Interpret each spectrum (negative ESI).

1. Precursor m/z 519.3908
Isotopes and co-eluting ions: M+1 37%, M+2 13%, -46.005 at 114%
475.380/0.18; 474.389/0.37; 473.385/1.00 "C27H53O6- (CH2O2 lost)"
Interpretation: Ion formula probably C28H55O8-. This scan alone may not settle the call. RT 11.0 min.

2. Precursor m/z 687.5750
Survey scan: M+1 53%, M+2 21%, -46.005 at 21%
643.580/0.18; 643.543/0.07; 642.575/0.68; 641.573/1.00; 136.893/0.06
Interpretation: Reads as inorganic or metal-containing ion. RT 11.0 min.

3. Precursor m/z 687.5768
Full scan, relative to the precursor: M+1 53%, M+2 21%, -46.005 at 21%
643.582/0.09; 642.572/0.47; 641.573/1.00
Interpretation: Reads as inorganic or metal-containing ion. RT 11.1 min.

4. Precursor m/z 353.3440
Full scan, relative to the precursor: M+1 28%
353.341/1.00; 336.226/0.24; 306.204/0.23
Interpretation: Ion formula probably C23H45O2-. This scan alone may not settle the call. RT 11.1 min.

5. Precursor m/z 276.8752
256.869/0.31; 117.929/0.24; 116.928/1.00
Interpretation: Reads as inorganic or metal-containing ion. RT 11.5 min.

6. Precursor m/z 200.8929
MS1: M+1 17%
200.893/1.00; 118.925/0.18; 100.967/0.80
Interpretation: Reads as inorganic or metal-containing ion. This scan alone may not settle the call. RT 11.6 min.

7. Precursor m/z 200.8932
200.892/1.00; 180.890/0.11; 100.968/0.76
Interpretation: Reads as inorganic or metal-containing ion. RT 11.6 min.

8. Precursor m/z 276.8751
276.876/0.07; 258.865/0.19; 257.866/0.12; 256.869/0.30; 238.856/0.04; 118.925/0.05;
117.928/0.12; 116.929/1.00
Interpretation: Reads as inorganic or metal-containing ion. RT 11.7 min.

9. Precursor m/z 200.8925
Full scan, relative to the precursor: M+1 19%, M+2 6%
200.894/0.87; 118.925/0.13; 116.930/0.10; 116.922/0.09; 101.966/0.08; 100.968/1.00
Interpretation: Reads as inorganic or metal-containing ion. This scan alone may not settle the call. RT 11.7 min.

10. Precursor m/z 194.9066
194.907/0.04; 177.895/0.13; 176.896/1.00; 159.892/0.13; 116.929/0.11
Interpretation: Reads as inorganic or metal-containing ion. RT 12.1 min.

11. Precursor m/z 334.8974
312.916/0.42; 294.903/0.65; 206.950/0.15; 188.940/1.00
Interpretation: Reads as inorganic or metal-containing ion. RT 12.1 min.

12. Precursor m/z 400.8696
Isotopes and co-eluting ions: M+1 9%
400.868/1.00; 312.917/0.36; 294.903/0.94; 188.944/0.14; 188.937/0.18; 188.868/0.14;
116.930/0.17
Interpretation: Reads as inorganic or metal-containing ion. RT 12.1 min.

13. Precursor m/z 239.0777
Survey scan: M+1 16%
221.067/1.00 "C8H13O7- (H2O lost)"; 125.847/0.23
Interpretation: C8H15O8-; most likely C8H16O8 as [M-H]-. No structure assigned. This scan alone may not settle the call. RT 13.6 min.
Possible structures for C8H16O8 [M-H]- (probability): 3,4,5,6,7,8-hexahydroxyoctanoic acid, O=C(O)CC(O)C(O)C(O)C(O)C(O)CO: 5% | cyclooctane-1,2,3,4,5,6,7,8-octol, OC1C(O)C(O)C(O)C(O)C(O)C(O)C1O: 5% | 2,4,5,6,7,8-hexahydroxyoctanoic acid, O=C(O)C(O)CC(O)C(O)C(O)C(O)CO (in silico): 3% | none of these: 87%

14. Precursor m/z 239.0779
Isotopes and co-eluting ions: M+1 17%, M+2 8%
221.067/1.00 "C8H13O7- (H2O lost)"; 203.055/0.21 "C8H11O6- (2 H2O lost)"; 134.959/0.12
Interpretation: C8H15O8-; most likely C8H16O8 as [M-H]-. No structure assigned. RT 13.7 min.
Possible structures for C8H16O8 [M-H]- (probability): 3,4,5,6,7,8-hexahydroxyoctanoic acid, O=C(O)CC(O)C(O)C(O)C(O)C(O)CO: 6% | cyclooctane-1,2,3,4,5,6,7,8-octol, OC1C(O)C(O)C(O)C(O)C(O)C(O)C1O: 5% | 2,4,5,6,7,8-hexahydroxyoctanoic acid, O=C(O)C(O)CC(O)C(O)C(O)C(O)CO (in silico): 3% | none of these: 86%

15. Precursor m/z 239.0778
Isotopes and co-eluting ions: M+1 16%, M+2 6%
221.068/1.00 "C8H13O7- (H2O lost)"; 203.055/0.16
Interpretation: C8H15O8-; most likely C8H16O8 as [M-H]-. No structure assigned. This scan alone may not settle the call. RT 13.7 min.
Possible structures for C8H16O8 [M-H]- (probability): 3,4,5,6,7,8-hexahydroxyoctanoic acid, O=C(O)CC(O)C(O)C(O)C(O)C(O)CO: 5% | cyclooctane-1,2,3,4,5,6,7,8-octol, OC1C(O)C(O)C(O)C(O)C(O)C(O)C1O: 5% | 2,4,5,6,7,8-hexahydroxyoctanoic acid, O=C(O)C(O)CC(O)C(O)C(O)C(O)CO (in silico): 3% | none of these: 87%

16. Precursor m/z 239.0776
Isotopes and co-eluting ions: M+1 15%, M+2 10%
222.072/0.41; 221.067/1.00 "C8H13O7- (H2O lost)"; 203.060/0.07; 136.973/0.09 "C2HO7-"
Interpretation: C8H15O8-; most likely C8H16O8 as [M-H]-. No structure assigned. This scan alone may not settle the call. RT 13.7 min.

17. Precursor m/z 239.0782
223.045/0.07 "C7H11O8- (CH4 lost)"; 221.067/1.00 "C8H13O7- (H2O lost)"; 152.968/0.13 "C2HO8- (C6H14 lost)"; 136.334/0.06
Interpretation: C8H15O8-; most likely C8H16O8 as [M-H]-. No structure assigned. This scan alone may not settle the call. RT 13.7 min.
Possible structures for C8H16O8 [M-H]- (probability): 3,4,5,6,7,8-hexahydroxyoctanoic acid, O=C(O)CC(O)C(O)C(O)C(O)C(O)CO: 5% | cyclooctane-1,2,3,4,5,6,7,8-octol, OC1C(O)C(O)C(O)C(O)C(O)C(O)C1O: 5% | 2,4,5,6,7,8-hexahydroxyoctanoic acid, O=C(O)C(O)CC(O)C(O)C(O)C(O)CO (in silico): 3% | none of these: 87%

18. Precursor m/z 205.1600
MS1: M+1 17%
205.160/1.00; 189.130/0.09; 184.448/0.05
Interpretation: The ion is C14H21O-. This scan alone may not settle the call. RT 14.6 min.

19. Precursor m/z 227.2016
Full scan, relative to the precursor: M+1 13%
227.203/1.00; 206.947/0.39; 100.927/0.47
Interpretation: Ion formula probably C14H27O2-. This scan alone may not settle the call. RT 14.7 min.

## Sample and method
Mass spectrometer: Bruker timsTOF
Run type: blank
Title: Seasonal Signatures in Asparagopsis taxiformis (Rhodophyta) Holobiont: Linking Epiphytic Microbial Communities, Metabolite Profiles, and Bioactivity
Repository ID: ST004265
